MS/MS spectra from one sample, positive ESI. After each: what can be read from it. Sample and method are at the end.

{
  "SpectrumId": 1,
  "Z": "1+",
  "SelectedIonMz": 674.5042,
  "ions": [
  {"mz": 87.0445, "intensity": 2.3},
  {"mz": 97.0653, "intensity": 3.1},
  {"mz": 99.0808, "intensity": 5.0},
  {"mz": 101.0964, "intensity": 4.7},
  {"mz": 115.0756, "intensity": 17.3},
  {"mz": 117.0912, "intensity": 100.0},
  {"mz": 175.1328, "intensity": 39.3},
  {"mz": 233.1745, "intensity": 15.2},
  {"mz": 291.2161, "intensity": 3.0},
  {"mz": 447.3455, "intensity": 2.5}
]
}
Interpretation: [M+NH4]+ of C33H68O12, probably PPG (11), CC(O)COC(C)COC(C)COC(C)COC(C)COC(C)COC(C)COC(C)COC(C)COC(C)COC(C)CO. Class: Organooxygen compounds. Eluted at 575 s.
Possible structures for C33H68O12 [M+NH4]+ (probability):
PPG (11), CC(O)COC(C)COC(C)COC(C)COC(C)COC(C)COC(C)COC(C)COC(C)COC(C)COC(C)CO 0.71
not listed 0.29

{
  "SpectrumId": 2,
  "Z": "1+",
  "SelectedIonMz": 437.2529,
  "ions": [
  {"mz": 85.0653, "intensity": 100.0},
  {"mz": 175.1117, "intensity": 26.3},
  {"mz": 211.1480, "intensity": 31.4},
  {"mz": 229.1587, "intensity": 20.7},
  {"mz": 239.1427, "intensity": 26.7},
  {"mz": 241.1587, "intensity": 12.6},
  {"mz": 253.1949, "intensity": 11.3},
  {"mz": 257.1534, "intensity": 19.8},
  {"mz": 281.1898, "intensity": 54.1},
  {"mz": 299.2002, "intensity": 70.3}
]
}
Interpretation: C24H37O7+; most likely C24H36O7 as [M+H]+. No structure assigned. Class: Prenol lipids. Eluted at 585 s.

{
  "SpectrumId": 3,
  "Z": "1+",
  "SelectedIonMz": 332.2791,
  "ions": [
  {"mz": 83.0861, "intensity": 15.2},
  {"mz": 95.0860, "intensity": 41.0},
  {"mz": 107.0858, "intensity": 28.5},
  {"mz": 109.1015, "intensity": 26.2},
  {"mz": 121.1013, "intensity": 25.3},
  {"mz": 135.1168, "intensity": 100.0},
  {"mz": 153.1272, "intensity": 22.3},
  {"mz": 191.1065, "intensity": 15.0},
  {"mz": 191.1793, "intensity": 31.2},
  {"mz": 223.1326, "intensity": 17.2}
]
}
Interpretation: C18H38NO4+; most likely C18H34O4 as [M+NH4]+. No structure assigned. Eluted at 576 s.
Possible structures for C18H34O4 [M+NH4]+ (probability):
CC(C)CC(C)(C#CC(C)(CC(C)C)OCCO)OCCO 0.29
not listed 0.71

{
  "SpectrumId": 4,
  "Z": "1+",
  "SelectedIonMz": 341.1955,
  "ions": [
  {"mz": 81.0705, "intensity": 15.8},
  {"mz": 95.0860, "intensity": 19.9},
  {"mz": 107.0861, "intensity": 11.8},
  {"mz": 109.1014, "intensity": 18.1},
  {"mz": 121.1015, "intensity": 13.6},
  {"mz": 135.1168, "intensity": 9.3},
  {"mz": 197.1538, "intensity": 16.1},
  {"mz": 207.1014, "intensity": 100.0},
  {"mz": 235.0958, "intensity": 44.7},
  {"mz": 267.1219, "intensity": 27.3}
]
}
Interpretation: C18H29O6+; most likely C18H28O6 as [M+H]+. No structure assigned. Eluted at 595 s.

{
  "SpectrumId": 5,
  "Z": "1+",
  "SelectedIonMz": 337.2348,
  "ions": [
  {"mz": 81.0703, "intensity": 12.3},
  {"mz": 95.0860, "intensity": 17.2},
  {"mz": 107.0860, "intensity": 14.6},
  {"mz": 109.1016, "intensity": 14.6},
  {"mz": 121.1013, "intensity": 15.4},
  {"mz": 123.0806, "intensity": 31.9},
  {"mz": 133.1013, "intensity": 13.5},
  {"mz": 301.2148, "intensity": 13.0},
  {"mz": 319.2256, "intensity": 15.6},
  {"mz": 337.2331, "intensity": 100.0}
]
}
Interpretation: Precursor loses H2O to 319.2256, 2 H2O to 301.2148. Fragments with one fitting formula: 123.0806 C8H11O+, 121.1013 C9H13+, 109.1016 C8H13+, 107.0860 C8H11+, 95.0860 C7H11+. Tentative formulas, best first: C18H34NaO4+, score 0.31. Eluted at 577 s.

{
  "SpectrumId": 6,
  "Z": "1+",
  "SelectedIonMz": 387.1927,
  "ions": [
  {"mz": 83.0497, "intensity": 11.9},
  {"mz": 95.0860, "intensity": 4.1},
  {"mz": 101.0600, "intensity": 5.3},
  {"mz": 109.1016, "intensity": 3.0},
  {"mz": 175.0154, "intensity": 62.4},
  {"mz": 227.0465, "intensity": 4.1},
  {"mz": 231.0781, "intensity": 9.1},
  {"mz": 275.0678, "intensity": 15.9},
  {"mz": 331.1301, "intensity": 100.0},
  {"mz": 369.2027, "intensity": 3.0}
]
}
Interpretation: Precursor loses C4H8 to 331.1301. Best ion formula, uncertain: C21H27N2O5+. Eluted at 574 s.

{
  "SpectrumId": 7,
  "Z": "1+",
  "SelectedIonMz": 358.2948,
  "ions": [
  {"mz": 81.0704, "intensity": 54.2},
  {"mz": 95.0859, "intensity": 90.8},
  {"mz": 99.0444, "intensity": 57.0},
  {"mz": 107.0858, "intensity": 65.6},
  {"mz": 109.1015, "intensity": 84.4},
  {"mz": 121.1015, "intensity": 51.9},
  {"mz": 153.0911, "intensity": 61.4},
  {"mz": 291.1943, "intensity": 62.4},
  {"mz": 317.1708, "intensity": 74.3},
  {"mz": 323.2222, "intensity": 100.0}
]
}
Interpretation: Composition C20H40NO4+; not identified further. A better scan would help confirm this. Eluted at 580 s.

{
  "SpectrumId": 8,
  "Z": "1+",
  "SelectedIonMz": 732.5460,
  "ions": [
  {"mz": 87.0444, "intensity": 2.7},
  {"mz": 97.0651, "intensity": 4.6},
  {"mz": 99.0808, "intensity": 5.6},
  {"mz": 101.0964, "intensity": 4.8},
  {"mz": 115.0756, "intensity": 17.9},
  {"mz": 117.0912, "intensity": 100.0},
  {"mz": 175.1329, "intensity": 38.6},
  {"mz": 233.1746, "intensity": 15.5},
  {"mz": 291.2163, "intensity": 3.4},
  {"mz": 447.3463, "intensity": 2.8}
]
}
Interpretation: [M+NH4]+ of C36H74O13, probably PPG (12), CC(O)COC(C)COC(C)COC(C)COC(C)COC(C)COC(C)COC(C)COC(C)COC(C)COC(C)COC(C)CO. Class: Organooxygen compounds. Eluted at 592 s.
Possible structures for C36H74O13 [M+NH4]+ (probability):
PPG (12), CC(O)COC(C)COC(C)COC(C)COC(C)COC(C)COC(C)COC(C)COC(C)COC(C)COC(C)COC(C)CO 0.89
not listed 0.11

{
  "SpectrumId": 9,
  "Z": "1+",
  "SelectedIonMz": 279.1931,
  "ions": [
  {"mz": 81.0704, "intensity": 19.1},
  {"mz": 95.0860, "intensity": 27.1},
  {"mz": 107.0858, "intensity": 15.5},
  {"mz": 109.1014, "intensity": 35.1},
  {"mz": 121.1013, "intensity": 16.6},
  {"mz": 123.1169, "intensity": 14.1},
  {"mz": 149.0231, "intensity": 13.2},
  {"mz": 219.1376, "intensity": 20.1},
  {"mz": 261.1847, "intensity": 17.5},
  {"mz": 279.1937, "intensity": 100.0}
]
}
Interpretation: Fragments with one fitting formula: 123.1169 C9H15+, 109.1014 C8H13+, 95.0860 C7H11+, 81.0704 C6H9+. Eluted at 581 s.

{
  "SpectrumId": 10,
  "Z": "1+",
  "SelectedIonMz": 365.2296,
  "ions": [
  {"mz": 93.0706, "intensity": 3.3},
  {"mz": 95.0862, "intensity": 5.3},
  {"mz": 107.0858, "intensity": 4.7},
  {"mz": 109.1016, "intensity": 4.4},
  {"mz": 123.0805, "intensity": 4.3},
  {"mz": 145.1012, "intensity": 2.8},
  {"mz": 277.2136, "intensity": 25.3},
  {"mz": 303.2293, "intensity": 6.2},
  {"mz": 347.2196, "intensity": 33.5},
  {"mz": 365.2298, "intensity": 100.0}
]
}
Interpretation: Precursor loses H2O to 347.2196. Best ion formula, uncertain: C19H34NaO5+. Eluted at 576 s.
Possible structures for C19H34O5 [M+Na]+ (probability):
CCC1OC(=O)CC(O)C(C)C(O)C(C)CCC(=O)C(C)CC1C 0.18
CC1CCCC(O)CCCOC(=O)CC(O)C(C)(C)C(=O)C(C)C1 0.08
CC1CCCOC(=O)CC(O)C(C)C(=O)C(C)C(O)C(C)CCC1 0.03
not listed 0.71

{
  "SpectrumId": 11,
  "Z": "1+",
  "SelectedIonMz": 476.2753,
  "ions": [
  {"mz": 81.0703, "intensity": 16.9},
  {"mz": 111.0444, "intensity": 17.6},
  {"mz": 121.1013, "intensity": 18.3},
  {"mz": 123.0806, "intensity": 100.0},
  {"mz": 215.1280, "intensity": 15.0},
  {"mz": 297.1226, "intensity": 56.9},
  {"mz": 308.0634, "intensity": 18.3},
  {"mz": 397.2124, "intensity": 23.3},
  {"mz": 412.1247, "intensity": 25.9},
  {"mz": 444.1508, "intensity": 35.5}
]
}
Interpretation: Best ion formula, uncertain: C25H38N3O6+. Eluted at 595 s.

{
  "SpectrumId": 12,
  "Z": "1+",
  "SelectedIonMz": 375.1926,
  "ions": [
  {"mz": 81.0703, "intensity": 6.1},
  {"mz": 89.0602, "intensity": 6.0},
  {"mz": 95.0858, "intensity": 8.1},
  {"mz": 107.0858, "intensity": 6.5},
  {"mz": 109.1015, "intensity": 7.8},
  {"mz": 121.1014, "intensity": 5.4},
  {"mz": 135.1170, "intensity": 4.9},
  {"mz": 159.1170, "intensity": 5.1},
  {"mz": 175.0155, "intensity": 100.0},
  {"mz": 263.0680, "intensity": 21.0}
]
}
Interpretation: Fragments with one fitting formula: 109.1015 C8H13+, 107.0858 C8H11+, 95.0858 C7H11+, 89.0602 C4H9O2+, 81.0703 C6H9+. Tentative formulas, best first: C18H32O6P+, score 0.42. Eluted at 596 s.

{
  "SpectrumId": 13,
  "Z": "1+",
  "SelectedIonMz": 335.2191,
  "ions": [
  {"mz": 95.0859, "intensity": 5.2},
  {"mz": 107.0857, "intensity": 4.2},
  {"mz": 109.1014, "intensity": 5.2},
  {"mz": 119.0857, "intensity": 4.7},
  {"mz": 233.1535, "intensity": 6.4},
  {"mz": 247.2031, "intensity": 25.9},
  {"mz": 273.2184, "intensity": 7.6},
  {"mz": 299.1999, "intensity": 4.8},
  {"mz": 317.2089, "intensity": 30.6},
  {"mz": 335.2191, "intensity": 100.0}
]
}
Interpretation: Precursor loses H2O to 317.2089. C18H32NaO4+; most likely C18H32O4 as [M+Na]+. No structure assigned. Eluted at 577 s.

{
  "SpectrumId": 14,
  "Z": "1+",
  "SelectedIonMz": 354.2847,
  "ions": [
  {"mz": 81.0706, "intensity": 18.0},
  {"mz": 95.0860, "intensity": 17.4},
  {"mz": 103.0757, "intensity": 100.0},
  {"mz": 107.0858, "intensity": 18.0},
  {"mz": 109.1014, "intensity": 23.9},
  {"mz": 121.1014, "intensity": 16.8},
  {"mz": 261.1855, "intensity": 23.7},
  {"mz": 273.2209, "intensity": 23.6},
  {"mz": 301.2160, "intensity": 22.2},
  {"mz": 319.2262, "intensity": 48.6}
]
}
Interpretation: C17H40NO6+; most likely C17H36O6 as [M+NH4]+. No structure assigned. A better scan would help confirm this. Eluted at 591 s.
Possible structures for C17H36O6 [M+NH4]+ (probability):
CCCCOCCOCCOCOCCOCCOCCCC 0.39
CC(C)COCCOCCOCOCCOCCOCC(C)C 0.10
not listed 0.51

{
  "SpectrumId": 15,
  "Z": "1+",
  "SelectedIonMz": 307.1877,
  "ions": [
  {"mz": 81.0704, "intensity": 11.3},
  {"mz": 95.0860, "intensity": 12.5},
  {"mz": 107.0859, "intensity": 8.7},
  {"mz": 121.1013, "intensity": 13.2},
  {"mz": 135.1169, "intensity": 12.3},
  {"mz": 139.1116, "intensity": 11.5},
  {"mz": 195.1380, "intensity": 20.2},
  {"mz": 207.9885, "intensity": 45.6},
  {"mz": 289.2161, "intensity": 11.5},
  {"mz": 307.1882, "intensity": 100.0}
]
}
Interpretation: C16H28NaO4+; most likely C16H28O4 as [M+Na]+. No structure assigned. Eluted at 584 s.

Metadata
Source given for the study: environmental samples
Acquired on: Q Exactive
Study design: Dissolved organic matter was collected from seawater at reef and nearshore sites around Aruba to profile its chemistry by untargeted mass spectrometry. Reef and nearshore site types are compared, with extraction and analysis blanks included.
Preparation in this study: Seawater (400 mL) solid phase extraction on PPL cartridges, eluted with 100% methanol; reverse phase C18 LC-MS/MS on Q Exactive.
This injection: setting: nearshore; depth (m): 10; extract: solid phase extraction (PPL), methanol elution; material: seawater dissolved organic matter; method: C18 reverse phase, Q Exactive
Data set: DOM samples from Aruba 2019
Tags: dissolved organic matter
Repository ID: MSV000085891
